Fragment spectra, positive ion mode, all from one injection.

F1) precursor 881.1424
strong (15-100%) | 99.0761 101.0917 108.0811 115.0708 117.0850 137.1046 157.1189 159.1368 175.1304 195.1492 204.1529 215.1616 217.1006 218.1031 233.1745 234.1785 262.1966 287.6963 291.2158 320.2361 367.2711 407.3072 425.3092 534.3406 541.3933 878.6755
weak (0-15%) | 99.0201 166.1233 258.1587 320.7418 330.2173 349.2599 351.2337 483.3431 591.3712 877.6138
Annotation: Low-mass fragments fit 166.1233 C10H16NO+, 108.0811 C7H10N+. No confident formula. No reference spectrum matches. Elutes at 6.9 min.

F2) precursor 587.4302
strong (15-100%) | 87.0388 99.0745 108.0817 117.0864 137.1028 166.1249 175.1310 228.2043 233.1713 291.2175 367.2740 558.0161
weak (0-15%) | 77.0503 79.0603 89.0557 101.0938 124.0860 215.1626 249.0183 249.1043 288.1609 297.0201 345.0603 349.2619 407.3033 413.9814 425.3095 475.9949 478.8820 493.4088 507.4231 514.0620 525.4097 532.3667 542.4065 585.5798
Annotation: Losses from the precursor: CH3NO to 542.4065. Low-mass fragments fit 108.0817 C7H10N+. No confident formula. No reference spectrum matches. Elutes at 7.0 min.

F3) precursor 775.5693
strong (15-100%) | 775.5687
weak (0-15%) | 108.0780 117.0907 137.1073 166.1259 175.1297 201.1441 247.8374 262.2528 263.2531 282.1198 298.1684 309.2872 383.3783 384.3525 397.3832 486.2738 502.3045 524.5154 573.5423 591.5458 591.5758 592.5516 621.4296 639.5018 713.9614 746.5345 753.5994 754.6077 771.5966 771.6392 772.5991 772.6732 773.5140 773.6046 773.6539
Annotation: Best ion formula, uncertain: C44H80NaO9+. This ion alone may not settle the call. Elutes at 7.0 min.

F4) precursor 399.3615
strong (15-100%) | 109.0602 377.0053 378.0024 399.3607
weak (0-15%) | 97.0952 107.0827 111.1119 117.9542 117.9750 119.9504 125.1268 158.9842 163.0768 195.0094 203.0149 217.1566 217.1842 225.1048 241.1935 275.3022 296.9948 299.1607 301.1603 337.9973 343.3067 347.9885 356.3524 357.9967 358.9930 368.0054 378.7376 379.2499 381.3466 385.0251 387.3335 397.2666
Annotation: Best ion formula, uncertain: C28H47O+. A better scan would help confirm this. Elutes at 7.0 min.

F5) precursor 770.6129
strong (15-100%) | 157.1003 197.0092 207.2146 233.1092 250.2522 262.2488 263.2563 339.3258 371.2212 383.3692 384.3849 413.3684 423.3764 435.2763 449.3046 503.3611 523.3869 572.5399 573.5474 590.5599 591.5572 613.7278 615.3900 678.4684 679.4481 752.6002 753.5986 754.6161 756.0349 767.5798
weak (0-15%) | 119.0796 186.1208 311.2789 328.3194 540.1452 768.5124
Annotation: Ion C44H84NO9+, likely [M+H]+ of C44H83NO9; structure open. Class: Sphingolipids. (p = 0.75). Elutes at 7.0 min.
Peaks:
752.6002 = C44H82NO8+ (loss of H2O)
590.5599 = C42H72N+
573.5474 = C35H73O5+
572.5399 = C38H70NO2+
523.3869 = C27H55O9+
449.3046 = C23H45O8+
384.3849 = C24H50NO2+
383.3692 = C28H47+
371.2212 = C23H31O4+
339.3258 = C22H43O2+
328.3194 = C20H42NO2+
250.2522 = C17H32N+
157.1003 = C12H13+

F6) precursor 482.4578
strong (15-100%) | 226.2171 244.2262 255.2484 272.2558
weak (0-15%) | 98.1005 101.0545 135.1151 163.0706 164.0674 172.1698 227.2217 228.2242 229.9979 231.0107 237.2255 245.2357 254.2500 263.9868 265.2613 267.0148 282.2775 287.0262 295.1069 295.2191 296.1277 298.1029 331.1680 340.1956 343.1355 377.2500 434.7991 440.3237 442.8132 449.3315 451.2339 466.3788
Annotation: Ion C30H60NO3+, likely [M+H]+ of C30H59NO3; structure open. Class: Fatty Acyls. A better scan would help confirm this. (p = 0.89). Elutes at 7.0 min.
Peaks:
282.2775 = C18H36NO+
272.2558 = C16H34NO2+
244.2262 = C14H30NO2+
226.2171 = C14H28NO+

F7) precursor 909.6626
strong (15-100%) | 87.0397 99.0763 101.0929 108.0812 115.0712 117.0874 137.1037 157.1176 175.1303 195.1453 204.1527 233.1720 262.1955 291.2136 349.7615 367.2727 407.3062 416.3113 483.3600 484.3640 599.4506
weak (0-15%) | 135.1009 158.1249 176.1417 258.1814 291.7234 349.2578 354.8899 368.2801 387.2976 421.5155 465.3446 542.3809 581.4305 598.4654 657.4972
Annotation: Low-mass fragments fit 135.1009 C6H15O3+, 108.0812 C7H10N+. No confident formula. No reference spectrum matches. Elutes at 7.1 min.

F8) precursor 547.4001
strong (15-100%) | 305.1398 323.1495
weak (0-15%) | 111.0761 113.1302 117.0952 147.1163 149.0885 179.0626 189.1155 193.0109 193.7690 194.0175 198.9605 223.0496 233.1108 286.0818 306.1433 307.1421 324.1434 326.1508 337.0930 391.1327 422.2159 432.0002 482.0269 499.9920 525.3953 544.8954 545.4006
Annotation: Ion C33H55O6+, likely [M+H]+ of C33H54O6; structure open. Class: Benzene and substituted derivatives. (p = 0.93). Elutes at 7.2 min.
Peaks:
323.1495 = C17H23O6+
305.1398 = C17H21O5+
193.0109 = C9H5O5+
Chance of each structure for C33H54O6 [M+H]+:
Tris(2-ethylhexyl)trimellitate, CCCCC(CC)COC(=O)c1ccc(C(=O)OCC(CC)CCCC)c(C(=O)OCC(CC)CCCC)c1 0.30
trioctyl benzene-1,2,4-tricarboxylate, CCCCCCCCOC(=O)c1ccc(C(=O)OCCCCCCCC)c(C(=O)OCCCCCCCC)c1 0.14
tris(6-methylheptyl) benzene-1,2,4-tricarboxylate, CC(C)CCCCCOC(=O)c1ccc(C(=O)OCCCCCC(C)C)c(C(=O)OCCCCCC(C)C)c1 0.09
trioctan-2-yl benzene-1,2,4-tricarboxylate, CCCCCCC(C)OC(=O)c1ccc(C(=O)OC(C)CCCCCC)c(C(=O)OC(C)CCCCCC)c1 0.04
other 0.43

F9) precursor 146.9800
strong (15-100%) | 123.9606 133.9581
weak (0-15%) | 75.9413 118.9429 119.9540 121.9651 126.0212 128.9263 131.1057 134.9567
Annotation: Likely inorganic or metal-containing ion. (p = 0.80). Elutes at 7.3 min.

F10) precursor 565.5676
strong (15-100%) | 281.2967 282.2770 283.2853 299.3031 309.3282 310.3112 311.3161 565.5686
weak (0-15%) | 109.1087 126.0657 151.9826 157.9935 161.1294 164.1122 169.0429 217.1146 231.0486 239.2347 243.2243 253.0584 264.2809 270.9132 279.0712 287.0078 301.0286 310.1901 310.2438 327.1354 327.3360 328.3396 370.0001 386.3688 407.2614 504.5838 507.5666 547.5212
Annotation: [M+H]+ of C36H72N2O2; a weak lead is N-[2-(hexadecanoylamino)ethyl]octadecanamide, CCCCCCCCCCCCCCCCCC(=O)NCCNC(=O)CCCCCCCCCCCCCCC or something close to it. (p = 0.61). Elutes at 7.4 min.
Peaks:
565.5686 = precursor
327.3360 = C20H43N2O+
310.3112 = C20H40NO+
309.3282 = C20H41N2+
299.3031 = C18H39N2O+
282.2770 = C18H36NO+
281.2967 = C18H37N2+
Chance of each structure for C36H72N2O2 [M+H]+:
N-[2-(hexadecanoylamino)ethyl]octadecanamide, CCCCCCCCCCCCCCCCCC(=O)NCCNC(=O)CCCCCCCCCCCCCCC 0.61
other 0.39

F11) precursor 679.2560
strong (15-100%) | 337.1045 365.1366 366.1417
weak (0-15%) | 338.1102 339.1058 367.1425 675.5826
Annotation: Formula candidates: C31H44NaO15+, score 0.12. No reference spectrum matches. Elutes at 7.4 min.

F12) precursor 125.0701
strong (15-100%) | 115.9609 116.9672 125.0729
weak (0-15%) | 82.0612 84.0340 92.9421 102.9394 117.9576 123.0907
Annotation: Best ion formula, uncertain: C6H9N2O+. A better scan would help confirm this. Elutes at 7.5 min.

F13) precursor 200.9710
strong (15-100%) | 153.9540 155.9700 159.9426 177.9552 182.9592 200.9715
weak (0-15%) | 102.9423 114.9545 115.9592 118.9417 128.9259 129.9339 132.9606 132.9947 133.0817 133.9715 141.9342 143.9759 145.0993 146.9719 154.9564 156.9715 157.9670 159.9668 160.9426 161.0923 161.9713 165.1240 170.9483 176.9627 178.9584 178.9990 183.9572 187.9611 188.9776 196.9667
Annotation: Likely inorganic or metal-containing ion. A better scan would help confirm this. (p = 0.77). Elutes at 7.5 min.

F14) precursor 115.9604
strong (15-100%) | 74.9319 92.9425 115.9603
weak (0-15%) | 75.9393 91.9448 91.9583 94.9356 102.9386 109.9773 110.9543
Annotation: Likely inorganic or metal-containing ion. (p = 0.80). Elutes at 7.5 min.

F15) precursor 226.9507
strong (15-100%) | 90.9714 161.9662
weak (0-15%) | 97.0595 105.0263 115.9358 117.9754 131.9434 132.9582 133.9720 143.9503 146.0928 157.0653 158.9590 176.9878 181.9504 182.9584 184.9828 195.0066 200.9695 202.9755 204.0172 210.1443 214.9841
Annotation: Reads as salt cluster ion (C3H3O6Na4+). A better scan would help confirm this. (p = 0.95). Elutes at 7.5 min.

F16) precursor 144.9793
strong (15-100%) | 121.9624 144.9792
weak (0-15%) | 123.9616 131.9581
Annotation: Likely inorganic or metal-containing ion. A better scan would help confirm this. (p = 0.70). Elutes at 7.5 min.

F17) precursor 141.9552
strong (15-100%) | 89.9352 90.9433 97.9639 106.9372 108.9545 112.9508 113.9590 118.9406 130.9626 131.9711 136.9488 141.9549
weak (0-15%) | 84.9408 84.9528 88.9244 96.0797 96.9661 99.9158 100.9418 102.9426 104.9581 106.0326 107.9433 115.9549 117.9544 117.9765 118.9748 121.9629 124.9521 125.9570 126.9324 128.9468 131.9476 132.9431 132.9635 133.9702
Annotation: Likely inorganic or metal-containing ion. (p = 0.80). Elutes at 7.5 min.

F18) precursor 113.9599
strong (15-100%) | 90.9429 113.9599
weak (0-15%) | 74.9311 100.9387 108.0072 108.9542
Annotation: Likely inorganic or metal-containing ion. (p = 0.80). Elutes at 7.6 min.

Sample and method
Source: Homo sapiens
Instrument: maXis
Material: skin
Clinical group: healthy
Study: DrugMetabolism
Accession: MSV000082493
